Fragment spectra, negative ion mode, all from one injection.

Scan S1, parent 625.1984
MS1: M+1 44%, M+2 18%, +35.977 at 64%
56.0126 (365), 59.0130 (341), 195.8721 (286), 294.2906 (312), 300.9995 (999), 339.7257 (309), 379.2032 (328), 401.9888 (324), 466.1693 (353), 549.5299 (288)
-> The ion is C25H37O18-. This scan alone may not settle the call. Much of the strong signal is not assigned to this ion. Eluted at 104 s. Energy setting: 40.

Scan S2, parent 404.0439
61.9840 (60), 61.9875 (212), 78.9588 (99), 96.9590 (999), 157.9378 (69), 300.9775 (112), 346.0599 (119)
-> Likely inorganic or metal-containing ion. Eluted at 104 s. Energy setting: 40.

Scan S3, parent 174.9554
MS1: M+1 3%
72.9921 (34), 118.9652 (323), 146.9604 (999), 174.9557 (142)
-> Likely inorganic or metal-containing ion. Eluted at 105 s. Energy setting: 40.

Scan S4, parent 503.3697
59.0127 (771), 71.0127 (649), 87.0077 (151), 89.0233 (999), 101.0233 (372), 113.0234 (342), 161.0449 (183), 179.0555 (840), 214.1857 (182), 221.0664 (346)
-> Unassigned. Eluted at 105 s. Energy setting: 40.

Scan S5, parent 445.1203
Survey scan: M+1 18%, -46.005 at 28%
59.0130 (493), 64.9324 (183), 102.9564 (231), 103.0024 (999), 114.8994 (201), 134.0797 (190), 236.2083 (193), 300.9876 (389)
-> Ion formula probably C15H25O15-. This scan alone may not settle the call. Eluted at 105 s. Energy setting: 40.
Peaks:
  59.0130 = C2H3O2-
  103.0024 = C3H3O4-

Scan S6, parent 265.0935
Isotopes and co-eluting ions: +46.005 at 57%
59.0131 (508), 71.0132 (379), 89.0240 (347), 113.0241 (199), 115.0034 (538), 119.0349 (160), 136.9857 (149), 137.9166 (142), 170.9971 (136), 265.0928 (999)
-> Ranked ion formulas (unconfirmed): C10H17O8-, score 0.73; C11H13N4O4-, score 0.10. If right, neutral C10H18O8, [M-H]-. If C10H17O8-: fragment formulas: 119.0349 C4H7O4-, 115.0034 C4H3O4-, 113.0241 C5H5O3-, 89.0240 C3H5O3-, 71.0132 C3H3O2-, 59.0131 C2H3O2-. Neutral losses: C6H10O4 to 119.0349. Eluted at 105 s. Energy setting: 40.

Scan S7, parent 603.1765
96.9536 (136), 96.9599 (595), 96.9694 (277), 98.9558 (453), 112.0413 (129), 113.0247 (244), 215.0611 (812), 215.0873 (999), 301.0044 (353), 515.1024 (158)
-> Ion formula probably C22H35O19-. This scan alone may not settle the call. The spectrum may be mixed. Eluted at 106 s. Energy setting: 40.

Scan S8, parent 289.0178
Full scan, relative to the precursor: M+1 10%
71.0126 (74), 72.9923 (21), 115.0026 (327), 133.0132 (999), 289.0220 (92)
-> Ion formula probably C10H9O10-. Eluted at 106 s. Energy setting: 40.
Peaks:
  71.0126 = C3H3O2-
  115.0026 = C4H3O4-
  133.0132 = C4H5O5-
Structure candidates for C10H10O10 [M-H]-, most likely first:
  O=CCC1(O)CC(=O)OC(C(=O)O)CC(=O)OOC1=O, p=0.10
  1,4,7,10,13-pentaoxacyclopentadecane-2,5,8,11,14-pentone, O=C1COC(=O)COC(=O)COC(=O)COC(=O)CO1, p=0.04
  something else, p=0.86

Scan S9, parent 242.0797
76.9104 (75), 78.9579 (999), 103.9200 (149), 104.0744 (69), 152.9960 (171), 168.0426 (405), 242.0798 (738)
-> Ranked ion formulas (unconfirmed): C7H17NO6P-, score 0.42. Eluted at 106 s. Energy setting: 40.

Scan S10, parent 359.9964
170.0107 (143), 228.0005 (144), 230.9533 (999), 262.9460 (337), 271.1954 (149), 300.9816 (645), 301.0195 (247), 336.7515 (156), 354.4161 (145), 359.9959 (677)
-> Likely inorganic or metal-containing ion. Eluted at 107 s. Energy setting: 40.

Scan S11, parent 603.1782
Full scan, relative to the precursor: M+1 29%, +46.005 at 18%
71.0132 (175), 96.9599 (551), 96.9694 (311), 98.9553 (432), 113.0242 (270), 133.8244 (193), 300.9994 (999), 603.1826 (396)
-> Ion formula probably C22H35O19-. This scan alone may not settle the call. Eluted at 107 s. Energy setting: 40.

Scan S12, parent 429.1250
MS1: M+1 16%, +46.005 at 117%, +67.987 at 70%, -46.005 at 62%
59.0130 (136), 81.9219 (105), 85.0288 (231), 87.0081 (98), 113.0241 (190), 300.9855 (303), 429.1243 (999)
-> Ion formula probably C15H25O14-. Eluted at 107 s. Energy setting: 40.
Peaks:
  59.0130 = C2H3O2-
  85.0288 = C4H5O2-
  87.0081 = C3H3O3-
  113.0241 = C5H5O3-
  429.1243 = precursor

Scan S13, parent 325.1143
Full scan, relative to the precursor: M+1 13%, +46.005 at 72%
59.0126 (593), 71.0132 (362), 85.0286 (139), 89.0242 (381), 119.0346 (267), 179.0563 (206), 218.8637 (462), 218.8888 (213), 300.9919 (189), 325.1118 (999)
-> C12H21O10-; most likely C12H22O10 as [M-H]-. No structure assigned. Eluted at 108 s. Energy setting: 40.
Peaks:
  59.0126 = C2H3O2-
  71.0132 = C3H3O2-
  85.0286 = C4H5O2-
  89.0242 = C3H5O3-
  119.0346 = C4H7O4-
  325.1118 = precursor
Structure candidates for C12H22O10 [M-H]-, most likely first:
  Neohesperidose, CC1OC(OC2C(O)OC(CO)C(O)C2O)C(O)C(O)C1O, p=0.29
  Robinose, CC1OC(OCC2OC(O)C(O)C(O)C2O)C(O)C(O)C1O, p=0.11
  OCC1OC(OCC2OCC(O)C(O)C2O)C(O)C(O)C1O, p=0.05
  OCC1OC(OC2OC(CO)C(O)C(O)C2O)C(O)CC1O, p=0.04
  OCC1OC(OC2C(CO)OC(O)C(O)C2O)CC(O)C1O, p=0.03
  something else, p=0.48

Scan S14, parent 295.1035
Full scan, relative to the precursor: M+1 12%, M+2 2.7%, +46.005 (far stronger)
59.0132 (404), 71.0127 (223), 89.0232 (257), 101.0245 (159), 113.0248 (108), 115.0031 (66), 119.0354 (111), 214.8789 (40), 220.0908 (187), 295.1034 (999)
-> Ranked ion formulas (unconfirmed): C11H19O9-, score 0.81. If right, neutral C11H20O9, [M-H]-. If C11H19O9-: assigned ions: 115.0031 C4H3O4-, 101.0245 C4H5O3-, 89.0232 C3H5O3-, 71.0127 C3H3O2-, 59.0132 C2H3O2-. Eluted at 109 s. Energy setting: 40.

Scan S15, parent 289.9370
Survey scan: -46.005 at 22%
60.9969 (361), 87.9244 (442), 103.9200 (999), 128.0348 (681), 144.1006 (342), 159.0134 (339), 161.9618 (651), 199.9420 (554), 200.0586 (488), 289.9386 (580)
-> Likely inorganic or metal-containing ion. Eluted at 109 s. Energy setting: 40.

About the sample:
Source: Triticum aestivum
Mass spectrometer: Thermo Q Exactive HF-X Orbitrap
Preparation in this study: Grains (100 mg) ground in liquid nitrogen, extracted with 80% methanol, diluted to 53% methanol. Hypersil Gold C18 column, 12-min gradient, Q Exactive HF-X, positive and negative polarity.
Strain: Zhengmai 7698
Extract: 80% methanol
Method: negative polarity, C18
Material: grain
Sample metadata: cultivar: ZM7698
Project: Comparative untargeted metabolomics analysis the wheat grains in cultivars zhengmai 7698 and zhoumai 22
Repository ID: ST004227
